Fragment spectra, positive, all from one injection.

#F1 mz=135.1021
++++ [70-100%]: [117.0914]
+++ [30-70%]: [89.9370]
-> Ion C6H15O3+, likely [M+H]+ of C6H14O3; structure open. Likely class: Organooxygen compounds. This scan alone may not settle the call. (p = 0.90). RT 0.8 min.
Peak formulas, by exact mass: 117.0914: C6H13O2+ (loss of H2O)

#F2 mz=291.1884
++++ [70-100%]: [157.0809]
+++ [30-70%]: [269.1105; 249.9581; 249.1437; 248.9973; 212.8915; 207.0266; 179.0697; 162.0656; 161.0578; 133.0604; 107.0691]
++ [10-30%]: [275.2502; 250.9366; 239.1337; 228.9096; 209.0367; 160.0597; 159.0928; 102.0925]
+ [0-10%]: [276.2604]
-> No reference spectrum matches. Formula: undetermined. Fragments with one fitting formula: 107.0691 C4H11O3+, 102.0925 C5H12NO+. RT 1.6 min.

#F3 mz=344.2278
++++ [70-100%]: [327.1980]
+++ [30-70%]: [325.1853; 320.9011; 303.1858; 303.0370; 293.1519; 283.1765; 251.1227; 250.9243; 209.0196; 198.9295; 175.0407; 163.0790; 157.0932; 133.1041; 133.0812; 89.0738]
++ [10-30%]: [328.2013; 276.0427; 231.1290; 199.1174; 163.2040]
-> Ion formula probably C14H34NO8+. This scan alone may not settle the call. Some main peaks are unassigned, so the spectrum may be mixed. RT 1.8 min.

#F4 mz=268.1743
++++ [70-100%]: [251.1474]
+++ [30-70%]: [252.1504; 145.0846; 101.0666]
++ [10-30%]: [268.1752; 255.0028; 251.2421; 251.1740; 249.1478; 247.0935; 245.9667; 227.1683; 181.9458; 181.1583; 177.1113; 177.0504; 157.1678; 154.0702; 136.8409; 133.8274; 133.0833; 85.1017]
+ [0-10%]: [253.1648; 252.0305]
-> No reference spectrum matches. Formula: undetermined. Losses from the precursor: NH3 to 251.1474, C3H9NO2 to 177.1113. Fragments with one fitting formula: 85.1017 C6H13+. RT 2.2 min.

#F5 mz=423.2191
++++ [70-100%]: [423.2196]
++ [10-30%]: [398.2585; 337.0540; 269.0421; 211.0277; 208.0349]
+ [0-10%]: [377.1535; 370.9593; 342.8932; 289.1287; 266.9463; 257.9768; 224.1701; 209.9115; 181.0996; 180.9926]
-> Ion formula probably C17H36NaO10+. Another ion of the same compound would help confirm this. RT 2.4 min.

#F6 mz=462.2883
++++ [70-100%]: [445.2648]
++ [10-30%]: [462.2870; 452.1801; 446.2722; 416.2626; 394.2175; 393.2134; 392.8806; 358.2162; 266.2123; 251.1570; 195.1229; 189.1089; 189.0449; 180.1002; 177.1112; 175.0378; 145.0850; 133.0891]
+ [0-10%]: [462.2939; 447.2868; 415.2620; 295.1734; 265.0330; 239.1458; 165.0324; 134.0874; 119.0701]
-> Ion formula probably C19H44NO11+. This scan alone may not settle the call. (p = 0.57). RT 2.5 min.
Peak formulas, by exact mass: 119.0701: C5H11O3+; 145.0850: C7H13O3+; 175.0378: C10H7O3+; 177.1112: C8H17O4+; 180.1002: C10H14NO2+; 195.1229: C8H19O5+; 266.2123: C16H28NO2+; 445.2648: C19H41O11+ (loss of NH3); 462.2870: C19H44NO11+ precursor; 462.2939: C19H44NO11+ precursor

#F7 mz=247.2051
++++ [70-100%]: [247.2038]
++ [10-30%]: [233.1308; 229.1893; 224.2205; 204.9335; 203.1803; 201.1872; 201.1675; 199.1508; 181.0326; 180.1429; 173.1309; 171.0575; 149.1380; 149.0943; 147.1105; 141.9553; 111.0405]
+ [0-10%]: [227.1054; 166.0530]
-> Ion formula probably C17H27O+. This scan alone may not settle the call. Some main peaks are unassigned, so the spectrum may be mixed. RT 2.6 min.

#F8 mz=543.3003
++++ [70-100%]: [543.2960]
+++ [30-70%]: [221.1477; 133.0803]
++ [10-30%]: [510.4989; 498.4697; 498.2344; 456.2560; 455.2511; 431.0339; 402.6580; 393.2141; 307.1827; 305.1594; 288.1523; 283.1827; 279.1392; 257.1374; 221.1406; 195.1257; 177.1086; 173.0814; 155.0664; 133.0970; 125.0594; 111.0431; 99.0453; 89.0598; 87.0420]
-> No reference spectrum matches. Formula: undetermined. Fragments with one fitting formula: 99.0453 C5H7O2+, 89.0598 C4H9O2+. Often a marker: 89.0598 (polyethylene glycol unit); isomers are possible. RT 2.7 min.

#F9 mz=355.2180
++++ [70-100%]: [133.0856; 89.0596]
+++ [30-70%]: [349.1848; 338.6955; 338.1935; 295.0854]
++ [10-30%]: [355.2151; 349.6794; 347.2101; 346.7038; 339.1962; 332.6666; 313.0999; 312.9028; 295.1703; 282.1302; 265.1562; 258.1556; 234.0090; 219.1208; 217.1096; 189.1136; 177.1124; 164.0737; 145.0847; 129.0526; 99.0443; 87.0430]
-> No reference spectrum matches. Formula: undetermined. Fragments with one fitting formula: 89.0596 C4H9O2+, 87.0430 C4H7O2+. Often a marker: 89.0596 (polyethylene glycol unit); isomers are possible. RT 3.0 min.

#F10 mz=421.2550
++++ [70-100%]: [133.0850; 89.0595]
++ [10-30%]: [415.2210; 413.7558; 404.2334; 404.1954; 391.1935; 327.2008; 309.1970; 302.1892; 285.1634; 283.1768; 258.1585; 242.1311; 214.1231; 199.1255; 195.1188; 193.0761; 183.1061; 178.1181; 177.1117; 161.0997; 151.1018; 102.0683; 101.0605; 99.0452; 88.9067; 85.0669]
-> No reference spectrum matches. Formula: undetermined. Fragments with one fitting formula: 101.0605 C5H9O2+, 99.0452 C5H7O2+, 89.0595 C4H9O2+. Often a marker: 89.0595 (polyethylene glycol unit); isomers are possible. RT 3.2 min.

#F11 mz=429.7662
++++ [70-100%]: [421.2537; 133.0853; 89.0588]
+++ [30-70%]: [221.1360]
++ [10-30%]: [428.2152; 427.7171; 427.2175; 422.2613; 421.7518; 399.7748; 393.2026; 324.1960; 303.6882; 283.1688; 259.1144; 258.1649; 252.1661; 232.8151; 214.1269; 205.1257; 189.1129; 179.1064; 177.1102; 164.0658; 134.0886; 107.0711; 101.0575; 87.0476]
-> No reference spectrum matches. Formula: undetermined. Fragments with one fitting formula: 89.0588 C4H9O2+. Often a marker: 89.0588 (polyethylene glycol unit); isomers are possible. RT 3.2 min.

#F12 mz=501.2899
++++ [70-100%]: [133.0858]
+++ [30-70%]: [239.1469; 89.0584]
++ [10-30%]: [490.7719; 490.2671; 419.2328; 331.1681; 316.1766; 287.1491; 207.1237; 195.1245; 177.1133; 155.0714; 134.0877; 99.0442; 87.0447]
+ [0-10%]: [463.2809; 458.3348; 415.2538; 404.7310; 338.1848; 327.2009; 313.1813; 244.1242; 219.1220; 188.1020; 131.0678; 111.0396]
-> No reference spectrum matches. Formula: undetermined. Fragments with one fitting formula: 89.0584 C4H9O2+, 87.0447 C4H7O2+. Often a marker: 89.0584 (polyethylene glycol unit); isomers are possible. RT 3.2 min.

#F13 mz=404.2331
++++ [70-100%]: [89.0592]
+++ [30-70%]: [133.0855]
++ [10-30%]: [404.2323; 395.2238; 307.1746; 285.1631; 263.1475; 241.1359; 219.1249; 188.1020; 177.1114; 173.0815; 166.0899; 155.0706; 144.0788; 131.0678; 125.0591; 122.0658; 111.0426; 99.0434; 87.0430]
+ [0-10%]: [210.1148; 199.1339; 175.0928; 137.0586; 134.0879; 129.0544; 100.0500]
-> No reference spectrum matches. Formula: undetermined. Fragments with one fitting formula: 89.0592 C4H9O2+, 87.0430 C4H7O2+. Often a marker: 89.0592 (polyethylene glycol unit); isomers are possible. RT 3.2 min.

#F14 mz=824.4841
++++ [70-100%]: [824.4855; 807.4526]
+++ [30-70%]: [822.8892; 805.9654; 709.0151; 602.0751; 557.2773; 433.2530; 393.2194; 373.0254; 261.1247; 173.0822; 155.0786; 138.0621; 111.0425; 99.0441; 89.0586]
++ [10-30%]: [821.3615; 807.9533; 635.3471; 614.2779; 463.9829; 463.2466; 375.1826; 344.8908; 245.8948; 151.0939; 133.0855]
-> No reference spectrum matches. Formula: undetermined. Losses from the precursor: NH3 to 807.4526. Fragments with one fitting formula: 89.0586 C4H9O2+. Often a marker: 89.0586 (polyethylene glycol unit); isomers are possible. RT 3.3 min.

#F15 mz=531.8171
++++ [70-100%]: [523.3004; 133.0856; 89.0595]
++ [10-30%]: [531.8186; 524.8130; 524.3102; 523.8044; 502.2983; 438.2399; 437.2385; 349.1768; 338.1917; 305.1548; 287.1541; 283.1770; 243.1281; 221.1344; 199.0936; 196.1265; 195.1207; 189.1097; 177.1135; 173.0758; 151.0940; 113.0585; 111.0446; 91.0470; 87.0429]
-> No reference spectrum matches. Formula: undetermined. Fragments with one fitting formula: 89.0595 C4H9O2+, 87.0429 C4H7O2+. Often a marker: 89.0595 (polyethylene glycol unit); isomers are possible. RT 3.3 min.

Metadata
Source given for the study: Homo sapiens
MS platform: maXis
Preparation in this study: Products extracted in 50:50 ethanol/water, dried, resuspended with internal standards (fluconazole, amitriptyline); UPLC C18 column, maXis Q-TOF, positive ESI, data-dependent MS/MS, m/z 80-2000.
Method: UPLC-Q-TOF maXis positive mode
Material: personal beauty product
Study: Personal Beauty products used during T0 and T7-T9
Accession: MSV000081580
